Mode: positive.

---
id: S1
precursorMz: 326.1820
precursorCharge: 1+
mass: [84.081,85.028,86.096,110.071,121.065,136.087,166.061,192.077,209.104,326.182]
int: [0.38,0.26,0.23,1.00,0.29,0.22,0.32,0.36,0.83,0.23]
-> [M+H]+ of C14H23N5O4; a weak lead is CC(N)C(=O)NC(Cc1cnc[nH]1)C(=O)NC(C(=O)O)C(C)C or something close to it. Likely class: Polypeptides. It comes off at 20 s.
Candidates for C14H23N5O4 [M+H]+, with the chance of each: CC(N)C(=O)NC(Cc1cnc[nH]1)C(=O)NC(C(=O)O)C(C)C 0.52 | none of these 0.48
Assigned peaks: 84.081 = C5H10N+ | 85.028 = C4H5O2+ | 86.096 = C5H12N+ | 110.071 = C5H8N3+ | 121.065 = C8H9O+ | 136.087 = C7H10N3+ | 166.061 = C7H8N3O2+ | 192.077 = C9H10N3O2+ | 209.104 = C9H13N4O2+ | 326.182 = C14H24N5O4+ (precursor)

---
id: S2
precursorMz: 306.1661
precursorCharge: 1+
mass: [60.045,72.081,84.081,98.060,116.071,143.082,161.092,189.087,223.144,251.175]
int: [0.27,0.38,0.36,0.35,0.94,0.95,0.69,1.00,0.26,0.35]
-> [M+H]+ of C12H23N3O6; a weak lead is Ser-Thr-Val, CC(C)C(NC(=O)C(NC(=O)C(N)CO)C(C)O)C(=O)O or something close to it. It comes off at 25 s.
Candidates for C12H23N3O6 [M+H]+, with the chance of each: Ser-Thr-Val, CC(C)C(NC(=O)C(NC(=O)C(N)CO)C(C)O)C(=O)O 0.36 | none of these 0.64
Assigned peaks: 60.045 = C2H6NO+ | 72.081 = C4H10N+ | 84.081 = C5H10N+ | 98.060 = C5H8NO+ | 116.071 = C5H10NO2+ | 143.082 = C6H11N2O2+ | 161.092 = C6H13N2O3+ | 189.087 = C7H13N2O4+

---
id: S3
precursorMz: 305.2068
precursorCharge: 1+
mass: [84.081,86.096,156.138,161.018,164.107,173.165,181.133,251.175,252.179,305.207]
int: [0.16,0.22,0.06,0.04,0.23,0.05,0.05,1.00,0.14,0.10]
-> Tentative formulas, best first: C14H29N2O5+ (score 0.21, explains 79%). Mass differences fit 3 H2O to 251.175. By mass alone: 156.138 C9H18NO+, 86.096 C5H12N+, 84.081 C5H10N+. It comes off at 30 s.

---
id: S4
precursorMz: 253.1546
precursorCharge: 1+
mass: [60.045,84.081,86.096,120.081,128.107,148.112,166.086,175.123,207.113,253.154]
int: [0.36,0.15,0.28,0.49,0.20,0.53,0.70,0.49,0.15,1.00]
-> Ion formula probably C13H21N2O3+. It comes off at 48 s.
Candidates for C13H17NO3 [M+NH4]+, with the chance of each: 2-(2-methylpropanoylamino)-3-phenylpropanoic acid, CC(C)C(=O)NC(Cc1ccccc1)C(=O)O 0.16 | Phe-C4:0, CCCC(=O)NC(Cc1ccccc1)C(=O)O 0.09 | none of these 0.75
Assigned peaks: 60.045 = C2H6NO+ | 84.081 = C5H10N+ | 86.096 = C5H12N+ | 120.081 = C8H10N+ | 128.107 = C7H14NO+ | 148.112 = C10H14N+ | 166.086 = C9H12NO2+ loss of C4H9NO | 175.123 = C11H15N2+ loss of C2H6O3 | 207.113 = C11H15N2O2+ loss of C2H6O | 253.154 = C13H21N2O3+ (precursor)

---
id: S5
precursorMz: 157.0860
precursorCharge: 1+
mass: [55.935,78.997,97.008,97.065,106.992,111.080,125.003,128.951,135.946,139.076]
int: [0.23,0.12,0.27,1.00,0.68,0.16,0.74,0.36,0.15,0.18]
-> C8H13O3+; most likely C8H12O3 as [M+H]+. No structure assigned. Much of the strong signal is not assigned to this ion. It comes off at 49 s.

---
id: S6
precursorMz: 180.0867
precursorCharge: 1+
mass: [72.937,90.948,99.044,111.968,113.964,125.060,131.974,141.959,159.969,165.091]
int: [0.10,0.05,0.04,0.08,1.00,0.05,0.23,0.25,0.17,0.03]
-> Reads as inorganic or metal-containing ion. It comes off at 92 s.

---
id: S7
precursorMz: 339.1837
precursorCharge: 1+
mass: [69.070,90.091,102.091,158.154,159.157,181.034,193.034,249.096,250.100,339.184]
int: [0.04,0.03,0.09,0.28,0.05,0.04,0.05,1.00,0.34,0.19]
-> By mass alone: 158.154 C9H20NO+, 102.091 C5H12NO+. It comes off at 112 s.

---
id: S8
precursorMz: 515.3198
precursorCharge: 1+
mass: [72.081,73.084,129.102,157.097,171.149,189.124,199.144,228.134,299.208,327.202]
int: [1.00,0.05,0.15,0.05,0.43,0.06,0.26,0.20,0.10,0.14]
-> C23H43N6O7+; most likely C23H42N6O7 as [M+H]+. No structure assigned. Likely class: Carboxylic acids and derivatives. It comes off at 122 s.
Candidates for C23H42N6O7 [M+H]+, with the chance of each: CC(NC(=O)C(NC(=O)C(C)NC(=O)CNC(=O)C(NC(=O)C(N)C(C)C)C(C)C)C(C)C)C(=O)O (in silico) 0.13 | none of these 0.87
Assigned peaks: 72.081 = C4H10N+ | 129.102 = C6H13N2O+ | 157.097 = C7H13N2O2+ | 171.149 = C9H19N2O+ | 189.124 = C8H17N2O3+ | 199.144 = C10H19N2O2+ | 228.134 = C10H18N3O3+ | 299.208 = C14H27N4O3+ | 327.202 = C15H27N4O4+

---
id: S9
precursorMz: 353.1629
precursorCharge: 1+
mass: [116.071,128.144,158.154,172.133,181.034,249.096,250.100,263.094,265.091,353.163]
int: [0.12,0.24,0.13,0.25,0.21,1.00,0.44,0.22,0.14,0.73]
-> By mass alone: 172.133 C9H18NO2+, 158.154 C9H20NO+, 128.144 C8H18N+, 116.071 C5H10NO2+. It comes off at 137 s.

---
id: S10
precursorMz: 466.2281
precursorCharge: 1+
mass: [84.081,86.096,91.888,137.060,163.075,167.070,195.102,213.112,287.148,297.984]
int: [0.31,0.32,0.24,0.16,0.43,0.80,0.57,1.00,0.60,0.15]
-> Ion formula probably C20H36NO11+. It comes off at 147 s.
Assigned peaks: 137.060 = C8H9O2+ | 163.075 = C10H11O2+ | 167.070 = C9H11O3+ | 195.102 = C11H15O3+ | 213.112 = C11H17O4+ | 287.148 = C14H23O6+

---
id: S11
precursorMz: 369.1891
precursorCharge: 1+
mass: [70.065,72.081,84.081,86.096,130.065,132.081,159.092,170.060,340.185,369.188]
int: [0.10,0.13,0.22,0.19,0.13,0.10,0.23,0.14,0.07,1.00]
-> By mass alone: 159.092 C10H11N2+, 132.081 C9H10N+, 130.065 C9H8N+, 86.096 C5H12N+, 84.081 C5H10N+, 72.081 C4H10N+, 70.065 C4H8N+. It comes off at 148 s.

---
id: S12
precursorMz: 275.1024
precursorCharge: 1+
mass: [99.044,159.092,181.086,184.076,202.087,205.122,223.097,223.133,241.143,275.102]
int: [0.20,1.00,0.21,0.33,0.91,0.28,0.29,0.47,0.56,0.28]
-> By mass alone: 159.092 C10H11N2+, 99.044 C5H7O2+. It comes off at 148 s.

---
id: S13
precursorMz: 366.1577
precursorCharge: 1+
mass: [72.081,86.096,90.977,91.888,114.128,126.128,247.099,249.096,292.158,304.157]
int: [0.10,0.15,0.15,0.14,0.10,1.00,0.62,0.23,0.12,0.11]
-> Tentative formulas, best first: C18H25ClN3O3+ (score 0.08, explains 57%). Mass differences fit C2H2O3 to 292.158. By mass alone: 126.128 C8H16N+, 114.128 C7H16N+, 86.096 C5H12N+, 72.081 C4H10N+. It comes off at 154 s.

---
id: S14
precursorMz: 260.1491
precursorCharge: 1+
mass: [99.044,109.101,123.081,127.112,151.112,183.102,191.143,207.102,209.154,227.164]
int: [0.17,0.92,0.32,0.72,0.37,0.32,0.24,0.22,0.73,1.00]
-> C12H22NO5+; most likely C12H18O5 as [M+NH4]+. No structure assigned. It comes off at 169 s.
Assigned peaks: 99.044 = C5H7O2+ | 109.101 = C8H13+ | 123.081 = C8H11O+ | 127.112 = C8H15O+ | 151.112 = C10H15O+ | 183.102 = C10H15O3+ loss of C2H7NO2 | 207.102 = C12H15O3+ loss of 2 H2O + NH3

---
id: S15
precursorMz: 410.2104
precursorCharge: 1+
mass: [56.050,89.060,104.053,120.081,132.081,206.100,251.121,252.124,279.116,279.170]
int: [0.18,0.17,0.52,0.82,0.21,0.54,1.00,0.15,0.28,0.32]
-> C20H32N3O4S+; most likely C20H31N3O4S as [M+H]+. No structure assigned. Likely class: Polypeptides. It comes off at 182 s.
Candidates for C20H31N3O4S [M+H]+, with the chance of each: Met-Phe-Leu, CSCCC(N)C(=O)NC(Cc1ccccc1)C(=O)NC(CC(C)C)C(=O)O 0.30 | Met-Phe-Ile, CCC(C)C(NC(=O)C(Cc1ccccc1)NC(=O)C(N)CCSC)C(=O)O 0.06 | none of these 0.64
Assigned peaks: 56.050 = C3H6N+ | 104.053 = C4H10NS+ | 120.081 = C8H10N+ | 132.081 = C9H10N+ | 206.100 = C12H16NS+ | 251.121 = C13H19N2OS+ | 279.116 = C14H19N2O2S+ | 279.170 = C15H23N2O3+

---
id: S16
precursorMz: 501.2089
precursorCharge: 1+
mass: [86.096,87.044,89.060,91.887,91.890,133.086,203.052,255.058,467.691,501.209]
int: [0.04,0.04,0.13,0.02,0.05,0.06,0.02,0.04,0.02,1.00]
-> By mass alone: 133.086 C6H13O3+, 89.060 C4H9O2+, 87.044 C4H7O2+, 86.096 C5H12N+. It comes off at 183 s.

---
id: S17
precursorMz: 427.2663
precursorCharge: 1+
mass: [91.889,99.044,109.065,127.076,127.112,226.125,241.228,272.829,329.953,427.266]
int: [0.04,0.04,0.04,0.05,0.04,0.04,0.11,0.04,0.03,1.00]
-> Composition C21H40NaO7+; not identified further. Another ion of the same compound would help confirm this. It comes off at 219 s.

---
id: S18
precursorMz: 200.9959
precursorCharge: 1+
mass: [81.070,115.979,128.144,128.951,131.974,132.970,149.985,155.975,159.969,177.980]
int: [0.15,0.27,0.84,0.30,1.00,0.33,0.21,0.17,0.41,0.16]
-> Reads as inorganic or metal-containing ion. It comes off at 236 s.

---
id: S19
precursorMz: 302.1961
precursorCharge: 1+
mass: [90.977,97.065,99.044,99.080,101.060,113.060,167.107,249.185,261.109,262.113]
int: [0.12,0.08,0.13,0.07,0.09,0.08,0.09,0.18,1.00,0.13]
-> Ion formula probably C15H28NO5+. Much of the strong signal is not assigned to this ion. It comes off at 237 s.

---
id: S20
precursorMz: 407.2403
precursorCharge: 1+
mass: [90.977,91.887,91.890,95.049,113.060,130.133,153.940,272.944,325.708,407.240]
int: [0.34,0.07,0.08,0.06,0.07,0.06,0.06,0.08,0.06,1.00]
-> By mass alone: 113.060 C6H9O2+, 95.049 C6H7O+. It comes off at 254 s.

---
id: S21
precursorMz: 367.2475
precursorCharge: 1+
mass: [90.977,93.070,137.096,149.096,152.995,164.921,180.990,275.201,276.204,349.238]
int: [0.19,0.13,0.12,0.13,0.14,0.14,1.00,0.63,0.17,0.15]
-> Ion formula probably C21H35O5+. It comes off at 254 s.

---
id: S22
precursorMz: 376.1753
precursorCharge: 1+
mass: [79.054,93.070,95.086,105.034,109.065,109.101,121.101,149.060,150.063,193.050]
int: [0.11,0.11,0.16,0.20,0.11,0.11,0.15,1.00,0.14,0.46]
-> [M+NH4]+ of C20H22O6; best candidate, uncertain: Triethylene glycol dibenzoate, O=C(OCCOCCOCCOC(=O)c1ccccc1)c1ccccc1. It comes off at 260 s.
Candidates for C20H22O6 [M+NH4]+, with the chance of each: Triethylene glycol dibenzoate, O=C(OCCOCCOCCOC(=O)c1ccccc1)c1ccccc1 0.52 | none of these 0.48
Assigned peaks: 79.054 = C6H7+ | 93.070 = C7H9+ | 95.086 = C7H11+ | 105.034 = C7H5O+ | 109.065 = C7H9O+ | 109.101 = C8H13+ | 121.101 = C9H13+ | 149.060 = C9H9O2+ | 193.050 = C10H9O4+

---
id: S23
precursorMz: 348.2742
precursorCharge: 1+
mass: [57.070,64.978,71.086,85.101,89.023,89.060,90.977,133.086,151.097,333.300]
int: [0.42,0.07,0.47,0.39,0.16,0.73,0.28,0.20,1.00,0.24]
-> Ion formula probably C18H38NO5+. It comes off at 370 s.
Assigned peaks: 57.070 = C4H9+ | 71.086 = C5H11+ | 85.101 = C6H13+ | 89.023 = C3H5O3+ | 151.097 = C6H15O4+

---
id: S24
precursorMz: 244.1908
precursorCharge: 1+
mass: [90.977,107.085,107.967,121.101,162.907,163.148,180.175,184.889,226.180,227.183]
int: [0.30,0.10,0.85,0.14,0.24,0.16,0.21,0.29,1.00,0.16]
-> C13H26NO3+; most likely C13H25NO3 as [M+H]+. No structure assigned. It comes off at 386 s.

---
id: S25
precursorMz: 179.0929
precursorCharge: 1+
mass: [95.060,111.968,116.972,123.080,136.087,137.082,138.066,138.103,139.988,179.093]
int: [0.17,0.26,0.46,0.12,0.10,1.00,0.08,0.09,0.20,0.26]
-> C8H11N4O+; most likely C8H10N4O as [M+H]+. No structure assigned. This scan alone may not settle the call. It comes off at 403 s.
Assigned peaks: 95.060 = C5H7N2+ loss of C3H4N2O | 136.087 = C7H10N3+ loss of HNCO | 137.082 = C6H9N4+ loss of C2H2O | 138.066 = C6H8N3O+ loss of C2H3N | 179.093 = C8H11N4O+ (precursor)

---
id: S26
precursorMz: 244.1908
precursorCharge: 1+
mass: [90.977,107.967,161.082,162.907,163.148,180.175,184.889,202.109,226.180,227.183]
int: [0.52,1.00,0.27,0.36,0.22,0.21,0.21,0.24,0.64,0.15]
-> C13H26NO3+; most likely C13H25NO3 as [M+H]+. No structure assigned. Much of the strong signal is not assigned to this ion. It comes off at 437 s.

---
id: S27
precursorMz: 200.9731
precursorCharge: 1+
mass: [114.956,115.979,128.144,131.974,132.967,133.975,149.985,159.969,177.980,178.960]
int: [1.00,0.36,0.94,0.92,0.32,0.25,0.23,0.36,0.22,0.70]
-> Reads as inorganic or metal-containing ion. It comes off at 501 s.

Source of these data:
Sample origin: Homo sapiens
MS platform: Q Exactive
Study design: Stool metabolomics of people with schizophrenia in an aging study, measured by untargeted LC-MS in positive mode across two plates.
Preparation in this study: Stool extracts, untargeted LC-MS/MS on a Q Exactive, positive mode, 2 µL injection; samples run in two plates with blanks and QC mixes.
Clinical group: schizophrenia
Method: positive mode, Q Exactive
Material: stool
Project: Schizophrenia and aging study
Accession: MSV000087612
